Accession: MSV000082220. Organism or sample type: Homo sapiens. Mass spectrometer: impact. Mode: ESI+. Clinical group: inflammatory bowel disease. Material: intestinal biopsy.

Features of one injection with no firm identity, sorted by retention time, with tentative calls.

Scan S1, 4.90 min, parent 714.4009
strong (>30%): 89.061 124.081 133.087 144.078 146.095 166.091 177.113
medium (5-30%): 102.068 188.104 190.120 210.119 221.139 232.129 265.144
Small ions: 89.061 C4H9O2+.

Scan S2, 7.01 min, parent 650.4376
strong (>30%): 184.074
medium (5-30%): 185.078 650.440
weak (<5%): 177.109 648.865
Likely the lipid PC 25:1;O (C33H64NO9P, [M+H]+).
Fragment ions: 650.440 = C33H65NO9P+ (precursor); 184.074 = C5H15NO4P+

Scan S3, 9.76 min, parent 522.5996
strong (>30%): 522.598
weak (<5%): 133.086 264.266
Best ion formula, uncertain: C36H76N+. This scan alone may not settle the call.
